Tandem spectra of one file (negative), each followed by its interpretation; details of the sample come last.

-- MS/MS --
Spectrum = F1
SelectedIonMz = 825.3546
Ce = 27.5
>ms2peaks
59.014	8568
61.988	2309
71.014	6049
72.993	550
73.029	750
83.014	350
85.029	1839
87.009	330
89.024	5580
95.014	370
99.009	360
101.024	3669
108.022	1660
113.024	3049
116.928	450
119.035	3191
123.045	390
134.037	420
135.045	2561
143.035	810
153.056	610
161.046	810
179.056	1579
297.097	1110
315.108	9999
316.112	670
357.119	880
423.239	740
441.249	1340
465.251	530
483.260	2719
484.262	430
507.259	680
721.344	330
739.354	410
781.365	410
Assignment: Best ion formula, uncertain: C40H57O18-. Estimated probability 0.78.
Peaks: 781.365: C39H57O16- (loss of CO2); 483.260: C25H39O9-; 465.251: C25H37O8-; 423.239: C23H35O7-; 357.119: C16H21O9-; 315.108: C14H19O8-; 179.056: C6H11O6-; 161.046: C6H9O5-; 153.056: C8H9O3-; 143.035: C6H7O4-; 135.045: C8H7O2-; 119.035: C4H7O4-; 113.024: C5H5O3-; 108.022: C6H4O2-•; 101.024: C4H5O3-; 89.024: C3H5O3-; 85.029: C4H5O2-; 73.029: C3H5O2-; 72.993: C2HO3-; 71.014: C3H3O2-; 59.014: C2H3O2-

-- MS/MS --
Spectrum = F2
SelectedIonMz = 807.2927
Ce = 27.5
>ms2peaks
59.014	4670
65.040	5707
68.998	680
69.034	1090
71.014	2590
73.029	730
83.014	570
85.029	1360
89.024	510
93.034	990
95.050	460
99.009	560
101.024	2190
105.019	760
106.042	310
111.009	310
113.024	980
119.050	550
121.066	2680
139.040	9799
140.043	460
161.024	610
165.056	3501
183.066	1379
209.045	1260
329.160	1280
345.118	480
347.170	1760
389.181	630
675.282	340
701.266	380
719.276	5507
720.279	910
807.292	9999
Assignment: Best ion formula, uncertain: C35H51O21-. Estimated probability 0.57.
Peaks: 807.292: precursor; 183.066: C9H11O4-; 165.056: C9H9O3-; 161.024: C9H5O3-; 139.040: C7H7O3-; 121.066: C8H9O-; 119.050: C8H7O-; 113.024: C5H5O3-; 105.019: C3H5O4-; 101.024: C4H5O3-; 99.009: C4H3O3-; 95.050: C6H7O-; 93.034: C6H5O-; 89.024: C3H5O3-; 85.029: C4H5O2-; 83.014: C4H3O2-; 73.029: C3H5O2-; 71.014: C3H3O2-; 69.034: C4H5O-; 68.998: C3HO2-; 65.040: C5H5-; 59.014: C2H3O2-

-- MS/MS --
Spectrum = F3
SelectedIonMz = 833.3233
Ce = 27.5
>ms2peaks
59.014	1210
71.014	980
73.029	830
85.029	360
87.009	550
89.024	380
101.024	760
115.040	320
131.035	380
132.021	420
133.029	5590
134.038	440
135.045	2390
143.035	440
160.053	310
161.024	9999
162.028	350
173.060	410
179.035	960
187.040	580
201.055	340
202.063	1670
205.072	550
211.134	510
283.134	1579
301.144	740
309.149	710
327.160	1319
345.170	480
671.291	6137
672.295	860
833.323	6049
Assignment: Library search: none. No formula scored well. Low-mass fragments fit 101.024 C4H5O3-, 87.009 C3H3O3-, 73.029 C3H5O2-, 71.014 C3H3O2-, 59.014 C2H3O2-.

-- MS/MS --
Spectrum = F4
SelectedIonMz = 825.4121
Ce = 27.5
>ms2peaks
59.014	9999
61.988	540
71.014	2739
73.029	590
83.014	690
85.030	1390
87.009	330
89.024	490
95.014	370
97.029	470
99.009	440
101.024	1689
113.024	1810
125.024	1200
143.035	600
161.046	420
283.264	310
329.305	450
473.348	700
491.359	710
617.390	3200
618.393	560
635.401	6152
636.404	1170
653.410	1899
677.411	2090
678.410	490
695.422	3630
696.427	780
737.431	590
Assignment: Best ion formula, uncertain: C38H65O19-. Estimated probability 0.63.
Peaks: 677.411: C34H61O13- (loss of C4H4O6); 635.401: C32H59O12- (loss of C6H6O7); 491.359: C26H51O8-; 473.348: C26H49O7-; 161.046: C6H9O5-; 143.035: C6H7O4-; 125.024: C6H5O3-; 113.024: C5H5O3-; 101.024: C4H5O3-; 99.009: C4H3O3-; 97.029: C5H5O2-; 89.024: C3H5O3-; 85.030: C4H5O2-; 83.014: C4H3O2-; 73.029: C3H5O2-; 71.014: C3H3O2-; 59.014: C2H3O2-

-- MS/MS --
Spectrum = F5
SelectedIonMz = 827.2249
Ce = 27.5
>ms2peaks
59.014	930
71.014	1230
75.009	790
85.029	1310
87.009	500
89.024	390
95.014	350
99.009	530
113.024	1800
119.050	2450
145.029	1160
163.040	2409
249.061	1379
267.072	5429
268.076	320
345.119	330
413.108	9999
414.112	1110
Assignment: Best ion formula, uncertain: C36H43O22-. Estimated probability 0.83.
Peaks: 267.072: C9H15O9-; 163.040: C9H7O3-; 145.029: C9H5O2-; 119.050: C8H7O-; 113.024: C5H5O3-; 99.009: C4H3O3-; 87.009: C3H3O3-; 85.029: C4H5O2-; 75.009: C2H3O3-; 71.014: C3H3O2-; 59.014: C2H3O2-

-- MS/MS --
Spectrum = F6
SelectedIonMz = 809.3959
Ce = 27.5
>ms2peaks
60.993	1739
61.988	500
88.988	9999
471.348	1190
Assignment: Best ion formula, uncertain: C41H61O16-. Estimated probability 0.70.
Peaks: 471.348: C30H47O4-; 88.988: C2HO4-; 60.993: CHO3-

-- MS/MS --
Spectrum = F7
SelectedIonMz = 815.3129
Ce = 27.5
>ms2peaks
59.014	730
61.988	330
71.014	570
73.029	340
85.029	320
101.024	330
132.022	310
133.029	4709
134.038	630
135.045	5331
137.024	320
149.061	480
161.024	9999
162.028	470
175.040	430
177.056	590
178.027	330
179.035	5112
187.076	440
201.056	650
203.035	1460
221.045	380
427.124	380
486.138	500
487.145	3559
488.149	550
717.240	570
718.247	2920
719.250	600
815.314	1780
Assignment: Best ion formula, uncertain: C41H51O17-. Estimated probability 0.63.
Peaks: 815.314: precursor; 717.240: C35H41O16- (loss of C6H10O); 487.145: C21H27O13-; 203.035: C11H7O4-; 201.056: C12H9O3-; 187.076: C12H11O2-; 179.035: C9H7O4-; 177.056: C10H9O3-; 175.040: C10H7O3-; 161.024: C9H5O3-; 149.061: C9H9O2-; 135.045: C8H7O2-; 133.029: C8H5O2-; 71.014: C3H3O2-; 59.014: C2H3O2-

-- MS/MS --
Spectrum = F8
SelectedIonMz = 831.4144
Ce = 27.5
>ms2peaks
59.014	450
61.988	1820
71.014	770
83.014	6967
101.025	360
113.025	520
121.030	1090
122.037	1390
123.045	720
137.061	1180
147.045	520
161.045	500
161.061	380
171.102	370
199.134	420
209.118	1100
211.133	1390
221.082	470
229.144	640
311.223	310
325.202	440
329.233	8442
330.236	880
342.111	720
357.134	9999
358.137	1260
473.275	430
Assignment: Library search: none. No formula scored well. Low-mass fragments fit 123.045 C7H7O2-, 113.025 C5H5O3-, 83.014 C4H3O2-, 71.014 C3H3O2-.

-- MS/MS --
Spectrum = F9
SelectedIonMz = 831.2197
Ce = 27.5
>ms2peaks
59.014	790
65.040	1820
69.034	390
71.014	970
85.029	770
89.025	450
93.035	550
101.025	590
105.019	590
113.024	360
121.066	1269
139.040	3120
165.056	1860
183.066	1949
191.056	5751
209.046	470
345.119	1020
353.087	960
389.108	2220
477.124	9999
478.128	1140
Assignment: Best ion formula, uncertain: C35H43O23-. Estimated probability 0.83.
Peaks: 345.119: C15H21O9-; 209.046: C10H9O5-; 191.056: C7H11O6-; 183.066: C9H11O4-; 165.056: C9H9O3-; 139.040: C7H7O3-; 121.066: C8H9O-; 105.019: C3H5O4-; 101.025: C4H5O3-; 93.035: C6H5O-; 89.025: C3H5O3-; 85.029: C4H5O2-; 71.014: C3H3O2-; 65.040: C5H5-; 59.014: C2H3O2-

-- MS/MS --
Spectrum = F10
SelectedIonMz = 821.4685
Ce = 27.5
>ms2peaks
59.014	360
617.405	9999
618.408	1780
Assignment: C44H69O14-; most likely C44H70O14 as [M-H]-. No structure assigned.

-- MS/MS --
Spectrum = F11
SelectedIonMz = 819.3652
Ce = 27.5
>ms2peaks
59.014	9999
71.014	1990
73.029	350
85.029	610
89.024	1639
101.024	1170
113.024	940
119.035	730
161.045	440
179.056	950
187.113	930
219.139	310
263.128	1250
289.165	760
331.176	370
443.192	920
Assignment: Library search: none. No formula scored well. Low-mass fragments fit 113.024 C5H5O3-, 101.024 C4H5O3-, 89.024 C3H5O3-, 85.029 C4H5O2-, 71.014 C3H3O2-, 59.014 C2H3O2-.

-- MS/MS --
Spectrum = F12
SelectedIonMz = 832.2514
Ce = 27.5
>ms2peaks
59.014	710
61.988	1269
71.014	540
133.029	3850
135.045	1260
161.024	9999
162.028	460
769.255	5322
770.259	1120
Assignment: Best ion formula, uncertain: C35H46NO22-. Estimated probability 0.51.
Peaks: 161.024: C9H5O3-; 135.045: C8H7O2-; 133.029: C8H5O2-; 71.014: C3H3O2-; 59.014: C2H3O2-

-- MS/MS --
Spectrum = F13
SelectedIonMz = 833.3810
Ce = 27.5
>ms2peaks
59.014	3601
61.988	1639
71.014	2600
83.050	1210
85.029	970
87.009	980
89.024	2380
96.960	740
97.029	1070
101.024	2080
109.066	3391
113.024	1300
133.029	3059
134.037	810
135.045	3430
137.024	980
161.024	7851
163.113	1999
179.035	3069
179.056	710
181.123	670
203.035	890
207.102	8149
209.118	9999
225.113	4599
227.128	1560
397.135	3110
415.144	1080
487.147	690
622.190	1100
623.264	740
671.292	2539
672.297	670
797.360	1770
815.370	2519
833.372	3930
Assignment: Best ion formula, uncertain: C39H61O19-. Estimated probability 0.56.
Peaks: 815.370: C39H59O18- (loss of H2O); 797.360: C39H57O17- (loss of 2 H2O); 671.292: C32H47O15- (loss of C7H14O4); 487.147: C21H27O13-; 397.135: C15H25O12-; 225.113: C12H17O4-; 209.118: C12H17O3-; 207.102: C12H15O3-; 203.035: C11H7O4-; 181.123: C11H17O2-; 179.056: C6H11O6-; 179.035: C9H7O4-; 163.113: C11H15O-; 161.024: C9H5O3-; 137.024: C7H5O3-; 135.045: C8H7O2-; 133.029: C8H5O2-; 113.024: C5H5O3-; 109.066: C7H9O-; 101.024: C4H5O3-; 97.029: C5H5O2-; 89.024: C3H5O3-; 87.009: C3H3O3-; 85.029: C4H5O2-; 83.050: C5H7O-; 71.014: C3H3O2-; 59.014: C2H3O2-

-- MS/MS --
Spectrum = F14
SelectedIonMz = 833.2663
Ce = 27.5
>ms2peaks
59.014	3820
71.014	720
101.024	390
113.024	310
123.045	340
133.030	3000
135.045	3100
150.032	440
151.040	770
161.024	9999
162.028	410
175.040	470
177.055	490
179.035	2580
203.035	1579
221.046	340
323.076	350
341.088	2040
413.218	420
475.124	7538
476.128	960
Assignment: C43H45O17-; most likely C43H46O17 as [M-H]-. No structure assigned. Estimated probability 0.76.
Peaks: 413.218: C21H33O8-; 341.088: C15H17O9-; 203.035: C11H7O4-; 179.035: C9H7O4-; 177.055: C10H9O3-; 175.040: C10H7O3-; 161.024: C9H5O3-; 151.040: C8H7O3-; 135.045: C8H7O2-; 133.030: C8H5O2-; 71.014: C3H3O2-; 59.014: C2H3O2-

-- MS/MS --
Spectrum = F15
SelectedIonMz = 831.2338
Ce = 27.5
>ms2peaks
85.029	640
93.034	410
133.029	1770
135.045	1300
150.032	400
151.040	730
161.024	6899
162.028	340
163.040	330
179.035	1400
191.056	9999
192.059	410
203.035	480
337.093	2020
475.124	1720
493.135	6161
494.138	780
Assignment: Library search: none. No formula scored well. Low-mass fragments fit 151.040 C8H7O3-, 85.029 C4H5O2-.

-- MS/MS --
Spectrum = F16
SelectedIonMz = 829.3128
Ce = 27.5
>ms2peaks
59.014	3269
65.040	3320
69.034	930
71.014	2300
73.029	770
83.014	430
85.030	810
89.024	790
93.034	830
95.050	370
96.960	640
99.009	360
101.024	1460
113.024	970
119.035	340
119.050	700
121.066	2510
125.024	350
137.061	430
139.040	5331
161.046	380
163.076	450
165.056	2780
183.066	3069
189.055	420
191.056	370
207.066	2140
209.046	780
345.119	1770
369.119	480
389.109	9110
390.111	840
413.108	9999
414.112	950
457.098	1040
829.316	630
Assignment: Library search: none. No formula scored well. Low-mass fragments fit 139.040 C7H7O3-, 121.066 C8H9O-, 119.050 C8H7O-, 113.024 C5H5O3-, 101.024 C4H5O3-, 93.034 C6H5O-, 89.024 C3H5O3-, 85.030 C4H5O2-, 73.029 C3H5O2-, 71.014 C3H3O2-, 69.034 C4H5O-, 65.040 C5H5-, 59.014 C2H3O2-.

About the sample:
Organism listed for the study: Forsythia viridissima
Acquired on: Q Exactive
Study: Reference metabolome of Forsythia viridissima, several tissues, redundant spectra removed
